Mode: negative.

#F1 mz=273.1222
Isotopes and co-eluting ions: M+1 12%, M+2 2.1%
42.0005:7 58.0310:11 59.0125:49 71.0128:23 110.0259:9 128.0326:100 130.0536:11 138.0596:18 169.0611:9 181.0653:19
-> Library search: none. Formula: undetermined. By mass alone: 110.0259 C5H4NO2-, 71.0128 C3H3O2-, 58.0310 C2H4NO-. tR 221 s.

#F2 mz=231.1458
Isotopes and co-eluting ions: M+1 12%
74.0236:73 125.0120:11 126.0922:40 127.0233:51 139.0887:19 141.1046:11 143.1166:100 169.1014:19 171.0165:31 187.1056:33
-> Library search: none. Formula: undetermined. tR 223 s.

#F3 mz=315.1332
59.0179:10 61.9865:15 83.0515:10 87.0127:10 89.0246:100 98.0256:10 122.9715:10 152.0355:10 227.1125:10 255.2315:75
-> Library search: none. Formula: undetermined. By mass alone: 98.0256 C4H4NO2-, 89.0246 C3H5O3-. Commonly read as 89.0246 (lactate), though other structures fit. tR 225 s.

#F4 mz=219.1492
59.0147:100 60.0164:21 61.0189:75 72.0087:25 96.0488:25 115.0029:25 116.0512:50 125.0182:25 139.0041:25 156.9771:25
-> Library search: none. Formula: undetermined. tR 226 s.

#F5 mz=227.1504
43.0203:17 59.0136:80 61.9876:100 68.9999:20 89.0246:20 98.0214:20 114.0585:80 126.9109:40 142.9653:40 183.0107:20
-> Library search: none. Formula: undetermined. By mass alone: 43.0203 C2H3O-. tR 226 s.

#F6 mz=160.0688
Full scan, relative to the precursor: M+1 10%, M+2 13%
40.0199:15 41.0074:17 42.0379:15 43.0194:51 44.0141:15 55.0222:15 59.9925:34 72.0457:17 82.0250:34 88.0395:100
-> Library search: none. Formula: undetermined. tR 227 s.

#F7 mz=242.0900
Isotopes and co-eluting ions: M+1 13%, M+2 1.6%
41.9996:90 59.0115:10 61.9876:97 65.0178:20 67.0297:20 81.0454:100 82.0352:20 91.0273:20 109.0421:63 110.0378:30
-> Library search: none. Ranked ion formulas (unconfirmed): C8H12N5O4- (score 0.09, explains 68%). By mass alone: 67.0297 C3H3N2-. tR 227 s.

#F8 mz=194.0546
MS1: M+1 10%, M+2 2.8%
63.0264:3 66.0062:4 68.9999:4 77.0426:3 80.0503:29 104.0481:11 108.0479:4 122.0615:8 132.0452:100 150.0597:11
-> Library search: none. Ranked ion formulas (unconfirmed): C8H8N3O3- (score 0.35, explains 62%). tR 228 s.

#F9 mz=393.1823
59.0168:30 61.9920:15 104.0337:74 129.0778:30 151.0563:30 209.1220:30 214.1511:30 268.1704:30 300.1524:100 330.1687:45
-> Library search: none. Formula: undetermined. tR 229 s.

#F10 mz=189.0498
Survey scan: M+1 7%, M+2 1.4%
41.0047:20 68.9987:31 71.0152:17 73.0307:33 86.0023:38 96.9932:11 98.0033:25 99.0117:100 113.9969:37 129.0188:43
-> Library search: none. Formula: undetermined. tR 231 s.

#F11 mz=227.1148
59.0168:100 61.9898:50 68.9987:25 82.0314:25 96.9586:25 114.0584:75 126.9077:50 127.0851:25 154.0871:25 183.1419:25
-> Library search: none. Formula: undetermined. By mass alone: 114.0584 C5H8NO2-, 82.0314 C4H4NO-. tR 231 s.

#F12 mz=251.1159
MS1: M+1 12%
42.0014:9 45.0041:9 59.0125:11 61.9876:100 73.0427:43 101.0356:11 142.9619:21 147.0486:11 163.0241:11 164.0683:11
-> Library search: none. Formula: undetermined. By mass alone: 73.0427 C2H5N2O-. tR 231 s.

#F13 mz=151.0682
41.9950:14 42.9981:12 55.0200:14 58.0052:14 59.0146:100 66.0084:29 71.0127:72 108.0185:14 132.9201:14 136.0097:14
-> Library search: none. Formula: undetermined. tR 233 s.

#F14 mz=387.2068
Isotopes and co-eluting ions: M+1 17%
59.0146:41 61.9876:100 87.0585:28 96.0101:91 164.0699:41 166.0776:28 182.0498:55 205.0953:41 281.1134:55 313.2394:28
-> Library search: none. Formula: undetermined. By mass alone: 96.0101 C4H2NO2-, 87.0585 C3H7N2O-, 59.0146 C2H3O2-. tR 237 s.

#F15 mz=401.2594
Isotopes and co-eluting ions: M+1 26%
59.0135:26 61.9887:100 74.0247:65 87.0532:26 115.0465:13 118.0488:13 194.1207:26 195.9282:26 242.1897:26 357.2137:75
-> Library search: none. Formula: undetermined. By mass alone: 74.0247 C2H4NO2-, 59.0135 C2H3O2-. Commonly read as 74.0247 (glycinate), though other structures fit. tR 238 s.

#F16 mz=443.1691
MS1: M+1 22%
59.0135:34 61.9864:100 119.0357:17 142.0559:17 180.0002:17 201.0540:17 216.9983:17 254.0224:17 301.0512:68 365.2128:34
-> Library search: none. Formula: undetermined. By mass alone: 59.0135 C2H3O2-. tR 238 s.

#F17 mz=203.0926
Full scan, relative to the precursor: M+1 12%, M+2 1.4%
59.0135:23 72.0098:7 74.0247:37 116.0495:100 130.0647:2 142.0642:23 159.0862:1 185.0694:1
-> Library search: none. Formula: undetermined. By mass alone: 59.0135 C2H3O2-. tR 239 s.

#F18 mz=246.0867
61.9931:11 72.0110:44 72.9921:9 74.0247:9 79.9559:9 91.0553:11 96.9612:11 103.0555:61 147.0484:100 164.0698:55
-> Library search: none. Formula: undetermined. By mass alone: 74.0247 C2H4NO2-, 72.9921 C2HO3-, 72.0110 C2H2NO2-. tR 239 s.

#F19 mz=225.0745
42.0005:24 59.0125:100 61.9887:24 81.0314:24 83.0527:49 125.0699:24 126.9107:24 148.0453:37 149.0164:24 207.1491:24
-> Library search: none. Formula: undetermined. tR 239 s.

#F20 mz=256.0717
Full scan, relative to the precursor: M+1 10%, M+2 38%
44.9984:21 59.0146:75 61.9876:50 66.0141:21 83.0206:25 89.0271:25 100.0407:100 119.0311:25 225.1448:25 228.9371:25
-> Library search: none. Ranked ion formulas (unconfirmed): C13H10N3O3- (score 0.44, explains 46%). By mass alone: 59.0146 C2H3O2-. tR 239 s.

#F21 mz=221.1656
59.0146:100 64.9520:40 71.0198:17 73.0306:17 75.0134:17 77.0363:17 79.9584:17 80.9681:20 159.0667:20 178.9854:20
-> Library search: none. Formula: undetermined. The spectrum may be mixed. tR 240 s.

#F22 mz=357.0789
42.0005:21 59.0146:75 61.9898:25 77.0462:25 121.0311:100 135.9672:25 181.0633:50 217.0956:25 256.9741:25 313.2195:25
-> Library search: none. Formula: undetermined. By mass alone: 59.0146 C2H3O2-. tR 240 s.

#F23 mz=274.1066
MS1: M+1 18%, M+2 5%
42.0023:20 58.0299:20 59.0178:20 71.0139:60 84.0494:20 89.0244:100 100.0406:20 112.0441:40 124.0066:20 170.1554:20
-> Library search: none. Formula: undetermined. By mass alone: 89.0244 C3H5O3-, 71.0139 C3H3O2-, 58.0299 C2H4NO-. Commonly read as 89.0244 (lactate), though other structures fit. tR 241 s.

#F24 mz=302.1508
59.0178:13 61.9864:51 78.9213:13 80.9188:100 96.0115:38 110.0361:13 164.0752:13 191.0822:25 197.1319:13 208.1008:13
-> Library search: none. Formula: undetermined. By mass alone: 96.0115 C4H2NO2-. The spectrum may be mixed. tR 241 s.

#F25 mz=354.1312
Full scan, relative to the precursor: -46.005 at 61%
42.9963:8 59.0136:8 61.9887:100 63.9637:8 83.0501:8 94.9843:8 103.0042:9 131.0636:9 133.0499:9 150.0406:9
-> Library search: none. Formula: undetermined. By mass alone: 103.0042 C3H3O4-, 59.0136 C2H3O2-. tR 242 s.

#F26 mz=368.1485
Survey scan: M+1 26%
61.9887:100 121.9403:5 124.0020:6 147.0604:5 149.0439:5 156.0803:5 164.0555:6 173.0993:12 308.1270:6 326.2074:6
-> Tentative composition C21H22NO5-. (p = 0.66). tR 243 s.
Fragment ions: 173.0993: C12H13O-

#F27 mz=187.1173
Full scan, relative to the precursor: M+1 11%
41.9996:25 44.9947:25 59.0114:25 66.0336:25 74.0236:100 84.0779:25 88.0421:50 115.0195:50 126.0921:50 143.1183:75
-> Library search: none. Formula: undetermined. tR 246 s.

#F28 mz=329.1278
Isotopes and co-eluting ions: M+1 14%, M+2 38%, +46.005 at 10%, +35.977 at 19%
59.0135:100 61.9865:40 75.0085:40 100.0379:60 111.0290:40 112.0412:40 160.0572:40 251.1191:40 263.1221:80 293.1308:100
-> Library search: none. Ranked ion formulas (unconfirmed): C13H21N4O4S- (score 0.10, explains 81%). By mass alone: 75.0085 C2H3O3-, 59.0135 C2H3O2-. tR 248 s.

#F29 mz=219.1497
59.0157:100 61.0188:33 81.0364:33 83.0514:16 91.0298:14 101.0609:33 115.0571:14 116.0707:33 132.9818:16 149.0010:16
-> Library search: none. Formula: undetermined. By mass alone: 81.0364 C5H5O-. tR 249 s.

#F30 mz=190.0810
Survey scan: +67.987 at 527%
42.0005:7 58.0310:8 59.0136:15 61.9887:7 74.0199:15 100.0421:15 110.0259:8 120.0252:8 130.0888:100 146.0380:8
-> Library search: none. Ranked ion formulas (unconfirmed): C6H12N3O4- (score 0.16, explains 57%). tR 249 s.

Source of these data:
Organism or sample type: Haliotis discus hannai
Acquired on: ABI Sciex 5600 TripleTOF
Method: negative ion mode, HILIC
Acclimation: 30 °C for 62 days
Treatment: 31 °C acute heat for 3 hours
Material: hepatopancreas
This injection: heat exposure: group H exposure to 31°C for 3hours; chromatography: HILIC; Acquity UPLC BEH Amide (100 x 2.1mm, 1.7µm)
Title: Metabolomics Adaptation of Juvenile Pacific Abalone Haliotis discus hannai to Heat Stress
